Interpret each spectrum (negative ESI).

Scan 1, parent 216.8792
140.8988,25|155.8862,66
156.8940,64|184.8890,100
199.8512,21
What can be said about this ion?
Likely inorganic or metal-containing ion. Estimated probability 0.80. Elutes at 727 s. Collision energy 21.5.

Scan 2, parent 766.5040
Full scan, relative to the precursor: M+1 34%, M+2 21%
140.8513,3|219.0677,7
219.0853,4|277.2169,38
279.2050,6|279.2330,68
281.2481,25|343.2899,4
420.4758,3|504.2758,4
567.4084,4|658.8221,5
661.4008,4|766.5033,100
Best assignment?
Tentatively the lipid PS O-36:5 (C42H74NO9P, [M-H]-). Estimated probability 0.69. Elutes at 727 s. Collision energy 21.5.
Peak assignments: 277.2169 = C18H29O2-; 279.2330 = C18H31O2-; 281.2481 = C18H33O2-; 766.5033 = precursor

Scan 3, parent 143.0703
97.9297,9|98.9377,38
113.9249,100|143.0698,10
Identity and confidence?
Likely inorganic or metal-containing ion. Estimated probability 0.80. The spectrum may be mixed. Elutes at 727 s. Collision energy 21.5.

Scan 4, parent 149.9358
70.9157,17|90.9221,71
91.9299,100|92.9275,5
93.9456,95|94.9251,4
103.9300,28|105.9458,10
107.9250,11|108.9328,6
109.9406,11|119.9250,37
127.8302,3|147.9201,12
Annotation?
Likely inorganic or metal-containing ion. Estimated probability 0.80. Elutes at 728 s. Collision energy 21.5.

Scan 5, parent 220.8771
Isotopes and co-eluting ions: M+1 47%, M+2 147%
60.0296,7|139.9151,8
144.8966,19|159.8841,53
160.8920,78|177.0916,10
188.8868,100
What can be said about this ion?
Likely inorganic or metal-containing ion. Estimated probability 0.80. Elutes at 728 s. Collision energy 21.5.

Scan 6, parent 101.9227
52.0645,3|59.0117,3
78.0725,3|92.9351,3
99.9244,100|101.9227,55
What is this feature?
Likely inorganic or metal-containing ion. Estimated probability 0.65. The spectrum may be mixed. Elutes at 728 s. Collision energy 21.5.

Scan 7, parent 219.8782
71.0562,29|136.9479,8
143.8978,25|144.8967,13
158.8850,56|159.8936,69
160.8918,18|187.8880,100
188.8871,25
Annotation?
Likely inorganic or metal-containing ion. Estimated probability 0.80. Elutes at 729 s. Collision energy 21.5.

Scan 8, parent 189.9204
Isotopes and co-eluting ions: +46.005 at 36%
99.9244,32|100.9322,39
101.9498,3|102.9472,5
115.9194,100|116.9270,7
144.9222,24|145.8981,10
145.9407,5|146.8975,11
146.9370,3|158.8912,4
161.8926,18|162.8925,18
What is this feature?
Likely inorganic or metal-containing ion. Estimated probability 0.80. Elutes at 729 s. Collision energy 21.5.

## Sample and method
Organism or sample type: Solanum lycopersicum
Acquired on: Thermo Q Exactive Plus Orbitrap
Treatment: hypoxia (48 h waterlogging)
Extract: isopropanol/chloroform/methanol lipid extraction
Material: roots
Strain: Moneymaker
Method: C30 reversed phase, negative mode
Sample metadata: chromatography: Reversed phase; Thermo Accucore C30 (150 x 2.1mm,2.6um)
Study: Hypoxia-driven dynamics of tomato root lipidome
